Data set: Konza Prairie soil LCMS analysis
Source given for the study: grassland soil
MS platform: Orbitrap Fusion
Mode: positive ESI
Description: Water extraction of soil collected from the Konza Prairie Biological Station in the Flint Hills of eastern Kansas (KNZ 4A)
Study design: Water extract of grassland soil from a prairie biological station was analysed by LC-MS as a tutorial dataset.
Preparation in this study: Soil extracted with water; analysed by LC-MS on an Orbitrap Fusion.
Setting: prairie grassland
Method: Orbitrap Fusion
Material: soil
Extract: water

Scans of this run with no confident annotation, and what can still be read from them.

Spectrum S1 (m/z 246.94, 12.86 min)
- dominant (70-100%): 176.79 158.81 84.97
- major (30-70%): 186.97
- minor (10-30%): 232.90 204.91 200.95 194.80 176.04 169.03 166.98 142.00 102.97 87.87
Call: Likely inorganic or metal-containing ion. Confidence 0.65.

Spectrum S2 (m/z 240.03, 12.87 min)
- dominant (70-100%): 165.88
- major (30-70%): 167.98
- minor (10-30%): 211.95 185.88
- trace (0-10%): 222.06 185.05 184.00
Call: Likely inorganic or metal-containing ion. Confidence 0.65.

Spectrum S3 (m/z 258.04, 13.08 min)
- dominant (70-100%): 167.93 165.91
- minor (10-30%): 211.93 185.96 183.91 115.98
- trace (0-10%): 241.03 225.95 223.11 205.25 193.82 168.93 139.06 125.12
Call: Likely inorganic or metal-containing ion. Confidence 0.65.

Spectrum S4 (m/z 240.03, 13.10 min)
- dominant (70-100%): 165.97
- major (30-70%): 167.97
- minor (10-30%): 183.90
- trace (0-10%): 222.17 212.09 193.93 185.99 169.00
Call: Likely inorganic or metal-containing ion. Confidence 0.65.

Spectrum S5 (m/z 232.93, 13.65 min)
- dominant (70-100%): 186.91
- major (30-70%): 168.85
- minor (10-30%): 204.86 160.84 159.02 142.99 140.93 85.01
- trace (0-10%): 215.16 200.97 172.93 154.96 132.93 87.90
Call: Likely inorganic or metal-containing ion. Confidence 0.65.

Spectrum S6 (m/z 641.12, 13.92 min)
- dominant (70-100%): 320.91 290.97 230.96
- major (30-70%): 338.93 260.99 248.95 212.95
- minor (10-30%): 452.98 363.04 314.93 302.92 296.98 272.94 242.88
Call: Likely inorganic or metal-containing ion. Confidence 0.65.

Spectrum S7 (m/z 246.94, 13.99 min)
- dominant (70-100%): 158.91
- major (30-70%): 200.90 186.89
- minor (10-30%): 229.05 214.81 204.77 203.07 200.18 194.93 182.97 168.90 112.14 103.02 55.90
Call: Likely inorganic or metal-containing ion. Confidence 0.65.

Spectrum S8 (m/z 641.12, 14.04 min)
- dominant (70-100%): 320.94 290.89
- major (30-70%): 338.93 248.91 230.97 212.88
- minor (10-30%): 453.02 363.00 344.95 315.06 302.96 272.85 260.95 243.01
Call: Likely inorganic or metal-containing ion. Confidence 0.65.

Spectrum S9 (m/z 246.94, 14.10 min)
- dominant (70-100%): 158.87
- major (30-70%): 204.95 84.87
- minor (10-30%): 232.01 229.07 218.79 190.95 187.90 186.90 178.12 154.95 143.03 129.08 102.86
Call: Likely inorganic or metal-containing ion. Confidence 0.65.

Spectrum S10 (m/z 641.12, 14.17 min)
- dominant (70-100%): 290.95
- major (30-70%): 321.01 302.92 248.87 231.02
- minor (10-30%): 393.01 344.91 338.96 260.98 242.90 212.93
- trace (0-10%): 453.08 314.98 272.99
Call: Likely inorganic or metal-containing ion. Confidence 0.65.

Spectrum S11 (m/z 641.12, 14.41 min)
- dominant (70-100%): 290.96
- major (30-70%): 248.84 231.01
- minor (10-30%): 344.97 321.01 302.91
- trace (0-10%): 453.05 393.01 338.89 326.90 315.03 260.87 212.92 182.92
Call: Likely inorganic or metal-containing ion. Confidence 0.65.

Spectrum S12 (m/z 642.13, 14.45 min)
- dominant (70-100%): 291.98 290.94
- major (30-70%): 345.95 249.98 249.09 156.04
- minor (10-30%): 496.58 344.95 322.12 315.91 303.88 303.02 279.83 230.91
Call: Likely inorganic or metal-containing ion. Confidence 0.65.

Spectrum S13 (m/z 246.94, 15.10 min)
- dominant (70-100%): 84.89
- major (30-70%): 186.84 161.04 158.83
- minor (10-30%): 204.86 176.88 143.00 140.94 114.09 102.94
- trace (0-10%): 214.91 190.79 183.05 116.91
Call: Likely inorganic or metal-containing ion. Confidence 0.65.

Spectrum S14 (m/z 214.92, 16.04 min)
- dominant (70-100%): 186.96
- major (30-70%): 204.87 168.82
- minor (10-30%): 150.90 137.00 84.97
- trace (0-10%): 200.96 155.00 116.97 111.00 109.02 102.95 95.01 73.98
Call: Likely inorganic or metal-containing ion. Confidence 0.65.

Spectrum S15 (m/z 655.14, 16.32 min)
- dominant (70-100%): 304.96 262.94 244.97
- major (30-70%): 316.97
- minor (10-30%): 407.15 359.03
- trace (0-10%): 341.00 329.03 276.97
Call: Likely inorganic or metal-containing ion. Confidence 0.65.
